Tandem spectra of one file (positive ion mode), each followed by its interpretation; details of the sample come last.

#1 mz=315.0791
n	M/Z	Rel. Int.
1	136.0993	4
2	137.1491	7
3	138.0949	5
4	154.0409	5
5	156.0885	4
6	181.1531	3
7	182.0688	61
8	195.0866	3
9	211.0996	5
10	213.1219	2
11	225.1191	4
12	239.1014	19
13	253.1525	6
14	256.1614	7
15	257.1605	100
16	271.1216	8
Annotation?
Ion formula probably C10H16N2NaO8+. This scan alone may not settle the call. Much of the strong signal is not assigned to this ion. Eluted at 247 s.

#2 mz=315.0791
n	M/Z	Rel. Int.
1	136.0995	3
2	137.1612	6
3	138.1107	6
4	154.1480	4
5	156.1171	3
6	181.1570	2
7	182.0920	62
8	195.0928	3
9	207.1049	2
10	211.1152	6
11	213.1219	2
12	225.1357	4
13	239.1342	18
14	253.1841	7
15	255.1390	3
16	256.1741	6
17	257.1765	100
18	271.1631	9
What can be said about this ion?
Ion formula probably C10H16N2NaO8+. This scan alone may not settle the call. Much of the strong signal is not assigned to this ion. Eluted at 248 s.

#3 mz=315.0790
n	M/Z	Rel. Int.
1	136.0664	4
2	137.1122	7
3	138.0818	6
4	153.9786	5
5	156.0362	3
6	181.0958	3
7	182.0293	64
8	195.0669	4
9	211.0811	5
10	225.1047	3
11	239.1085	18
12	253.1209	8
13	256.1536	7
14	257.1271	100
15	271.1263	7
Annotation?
Ion formula probably C10H16N2NaO8+. This scan alone may not settle the call. Much of the strong signal is not assigned to this ion. Eluted at 249 s.

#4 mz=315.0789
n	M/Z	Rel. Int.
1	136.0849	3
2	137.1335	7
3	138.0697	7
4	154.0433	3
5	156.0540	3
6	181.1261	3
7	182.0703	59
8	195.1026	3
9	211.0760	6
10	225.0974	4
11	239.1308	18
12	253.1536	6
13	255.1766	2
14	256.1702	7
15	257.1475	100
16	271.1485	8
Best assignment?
Ion formula probably C10H16N2NaO8+. This scan alone may not settle the call. Much of the strong signal is not assigned to this ion. Eluted at 250 s.

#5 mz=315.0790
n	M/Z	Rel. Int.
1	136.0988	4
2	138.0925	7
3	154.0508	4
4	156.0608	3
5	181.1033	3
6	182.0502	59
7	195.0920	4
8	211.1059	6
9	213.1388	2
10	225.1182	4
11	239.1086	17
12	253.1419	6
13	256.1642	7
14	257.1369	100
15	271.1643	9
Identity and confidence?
Ion formula probably C10H16N2NaO8+. This scan alone may not settle the call. Much of the strong signal is not assigned to this ion. Eluted at 251 s.

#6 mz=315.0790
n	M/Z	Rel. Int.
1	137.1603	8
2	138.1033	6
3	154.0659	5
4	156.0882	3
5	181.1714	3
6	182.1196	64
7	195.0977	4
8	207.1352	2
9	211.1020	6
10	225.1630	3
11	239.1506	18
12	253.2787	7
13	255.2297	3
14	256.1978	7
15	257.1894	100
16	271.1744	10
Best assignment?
Ion formula probably C10H16N2NaO8+. This scan alone may not settle the call. Much of the strong signal is not assigned to this ion. Eluted at 252 s.

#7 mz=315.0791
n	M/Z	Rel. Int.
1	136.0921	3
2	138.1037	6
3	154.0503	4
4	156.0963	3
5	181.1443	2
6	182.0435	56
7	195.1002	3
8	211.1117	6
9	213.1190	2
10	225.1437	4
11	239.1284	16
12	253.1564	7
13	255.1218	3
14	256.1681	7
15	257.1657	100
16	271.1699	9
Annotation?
The ion is C10H16N2NaO8+. This scan alone may not settle the call. Much of the strong signal is not assigned to this ion. Eluted at 254 s.

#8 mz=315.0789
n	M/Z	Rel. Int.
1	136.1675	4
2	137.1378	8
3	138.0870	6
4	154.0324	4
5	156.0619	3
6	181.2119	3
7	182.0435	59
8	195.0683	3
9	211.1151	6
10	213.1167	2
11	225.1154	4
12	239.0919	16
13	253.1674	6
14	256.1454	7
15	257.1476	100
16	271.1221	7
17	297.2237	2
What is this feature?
The ion is C10H16N2NaO8+. This scan alone may not settle the call. Much of the strong signal is not assigned to this ion. Eluted at 254 s.

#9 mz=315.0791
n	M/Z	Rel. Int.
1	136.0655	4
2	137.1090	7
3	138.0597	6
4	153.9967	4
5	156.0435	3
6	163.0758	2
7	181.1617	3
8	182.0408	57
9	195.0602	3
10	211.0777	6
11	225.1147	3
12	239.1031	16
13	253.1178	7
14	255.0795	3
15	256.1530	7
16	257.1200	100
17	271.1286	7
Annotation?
The ion is C10H16N2NaO8+. This scan alone may not settle the call. Much of the strong signal is not assigned to this ion. Eluted at 266 s.

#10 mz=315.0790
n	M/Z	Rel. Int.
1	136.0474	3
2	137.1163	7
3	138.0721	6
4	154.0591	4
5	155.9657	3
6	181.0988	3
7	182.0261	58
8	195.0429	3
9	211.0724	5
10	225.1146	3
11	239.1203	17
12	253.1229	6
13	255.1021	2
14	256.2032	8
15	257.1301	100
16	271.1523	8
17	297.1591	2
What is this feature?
Ion formula probably C10H16N2NaO8+. This scan alone may not settle the call. Much of the strong signal is not assigned to this ion. Eluted at 267 s.

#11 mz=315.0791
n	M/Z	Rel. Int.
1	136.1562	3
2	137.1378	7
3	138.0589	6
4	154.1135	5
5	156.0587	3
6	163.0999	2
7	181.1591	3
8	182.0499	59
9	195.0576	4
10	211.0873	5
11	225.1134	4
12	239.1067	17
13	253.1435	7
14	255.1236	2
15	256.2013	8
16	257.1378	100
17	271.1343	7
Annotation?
Ion formula probably C10H16N2NaO8+. This scan alone may not settle the call. Much of the strong signal is not assigned to this ion. Eluted at 268 s.

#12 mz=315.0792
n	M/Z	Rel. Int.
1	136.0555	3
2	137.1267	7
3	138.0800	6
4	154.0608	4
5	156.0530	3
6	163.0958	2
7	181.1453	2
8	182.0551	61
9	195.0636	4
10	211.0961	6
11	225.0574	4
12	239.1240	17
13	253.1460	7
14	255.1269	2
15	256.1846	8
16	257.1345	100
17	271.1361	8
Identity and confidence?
Ion formula probably C10H16N2NaO8+. This scan alone may not settle the call. Much of the strong signal is not assigned to this ion. Eluted at 269 s.

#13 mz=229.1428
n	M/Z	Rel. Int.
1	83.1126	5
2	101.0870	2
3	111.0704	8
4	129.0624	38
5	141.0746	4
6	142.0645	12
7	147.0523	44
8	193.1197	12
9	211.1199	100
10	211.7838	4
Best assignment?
Ion formula probably C12H21O4+. This scan alone may not settle the call. Much of the strong signal is not assigned to this ion. Eluted at 270 s.

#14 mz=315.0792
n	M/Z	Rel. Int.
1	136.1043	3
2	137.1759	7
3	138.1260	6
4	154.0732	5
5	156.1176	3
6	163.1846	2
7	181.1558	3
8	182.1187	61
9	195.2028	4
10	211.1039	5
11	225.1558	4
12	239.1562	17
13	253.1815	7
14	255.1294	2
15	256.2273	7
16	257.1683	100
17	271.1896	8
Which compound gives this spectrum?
Ion formula probably C10H16N2NaO8+. This scan alone may not settle the call. Much of the strong signal is not assigned to this ion. Eluted at 272 s.

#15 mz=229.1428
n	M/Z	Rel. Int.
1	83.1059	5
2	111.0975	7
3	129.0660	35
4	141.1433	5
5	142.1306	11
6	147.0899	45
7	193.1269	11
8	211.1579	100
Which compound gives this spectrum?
Ion formula probably C12H21O4+. This scan alone may not settle the call. Much of the strong signal is not assigned to this ion. Eluted at 273 s.

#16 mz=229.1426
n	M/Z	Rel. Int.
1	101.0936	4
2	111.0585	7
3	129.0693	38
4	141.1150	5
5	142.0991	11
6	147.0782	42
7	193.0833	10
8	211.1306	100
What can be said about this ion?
Ion formula probably C12H21O4+. This scan alone may not settle the call. Eluted at 274 s.

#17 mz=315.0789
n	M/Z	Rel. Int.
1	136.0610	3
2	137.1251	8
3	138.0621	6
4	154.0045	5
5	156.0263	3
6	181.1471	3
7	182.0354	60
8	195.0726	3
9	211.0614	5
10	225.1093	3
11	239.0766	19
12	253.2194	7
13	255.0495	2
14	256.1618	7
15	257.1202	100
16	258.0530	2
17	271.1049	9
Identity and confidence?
Ion formula probably C10H16N2NaO8+. This scan alone may not settle the call. Much of the strong signal is not assigned to this ion. Eluted at 274 s.

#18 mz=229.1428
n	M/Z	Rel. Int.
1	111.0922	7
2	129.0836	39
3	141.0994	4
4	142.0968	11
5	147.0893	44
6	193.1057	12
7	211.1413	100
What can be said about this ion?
Ion formula probably C12H21O4+. This scan alone may not settle the call. Much of the strong signal is not assigned to this ion. Eluted at 275 s.

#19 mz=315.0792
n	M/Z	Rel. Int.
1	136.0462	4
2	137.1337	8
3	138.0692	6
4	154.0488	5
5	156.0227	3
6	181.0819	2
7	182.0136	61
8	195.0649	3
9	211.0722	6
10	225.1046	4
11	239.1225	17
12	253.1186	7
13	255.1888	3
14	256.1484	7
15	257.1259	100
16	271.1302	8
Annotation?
Ion formula probably C10H16N2NaO8+. This scan alone may not settle the call. Much of the strong signal is not assigned to this ion. Eluted at 275 s.

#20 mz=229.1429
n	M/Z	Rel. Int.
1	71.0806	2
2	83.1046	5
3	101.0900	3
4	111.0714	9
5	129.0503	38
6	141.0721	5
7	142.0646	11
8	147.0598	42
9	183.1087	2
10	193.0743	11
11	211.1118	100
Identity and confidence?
The ion is C12H21O4+. This scan alone may not settle the call. Much of the strong signal is not assigned to this ion. Eluted at 276 s.

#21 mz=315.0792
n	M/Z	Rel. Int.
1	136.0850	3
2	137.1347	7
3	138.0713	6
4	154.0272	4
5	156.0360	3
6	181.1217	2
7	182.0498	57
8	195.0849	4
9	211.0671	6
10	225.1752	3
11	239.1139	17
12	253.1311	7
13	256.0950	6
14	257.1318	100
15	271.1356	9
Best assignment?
Ion formula probably C10H16N2NaO8+. This scan alone may not settle the call. Much of the strong signal is not assigned to this ion. Eluted at 276 s.

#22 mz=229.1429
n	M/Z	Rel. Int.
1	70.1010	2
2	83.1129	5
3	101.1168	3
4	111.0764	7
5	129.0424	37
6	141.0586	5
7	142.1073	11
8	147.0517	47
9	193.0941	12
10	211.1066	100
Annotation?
Ion formula probably C12H21O4+. This scan alone may not settle the call. Much of the strong signal is not assigned to this ion. Eluted at 277 s.

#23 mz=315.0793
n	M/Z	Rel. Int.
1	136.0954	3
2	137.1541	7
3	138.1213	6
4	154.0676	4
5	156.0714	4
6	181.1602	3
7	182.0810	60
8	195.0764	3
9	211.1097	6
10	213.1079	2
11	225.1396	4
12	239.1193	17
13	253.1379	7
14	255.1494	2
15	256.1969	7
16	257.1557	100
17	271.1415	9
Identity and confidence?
Ion formula probably C10H16N2NaO8+. This scan alone may not settle the call. Much of the strong signal is not assigned to this ion. Eluted at 277 s.

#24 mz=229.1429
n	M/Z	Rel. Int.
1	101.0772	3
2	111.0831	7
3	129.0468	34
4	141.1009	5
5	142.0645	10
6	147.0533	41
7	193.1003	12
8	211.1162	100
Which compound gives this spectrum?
The ion is C12H21O4+. This scan alone may not settle the call. Much of the strong signal is not assigned to this ion. Eluted at 278 s.

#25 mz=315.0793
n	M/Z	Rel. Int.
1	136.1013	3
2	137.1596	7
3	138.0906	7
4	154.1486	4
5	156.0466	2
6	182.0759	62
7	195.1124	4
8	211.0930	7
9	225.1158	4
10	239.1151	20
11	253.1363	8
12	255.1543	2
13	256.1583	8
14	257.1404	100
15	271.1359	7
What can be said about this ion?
Ion formula probably C10H16N2NaO8+. This scan alone may not settle the call. Much of the strong signal is not assigned to this ion. Eluted at 278 s.

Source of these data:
Instrument: LTQ Orbitrap Velos (Thermo Scientific)
Run type: pooled QC
Study: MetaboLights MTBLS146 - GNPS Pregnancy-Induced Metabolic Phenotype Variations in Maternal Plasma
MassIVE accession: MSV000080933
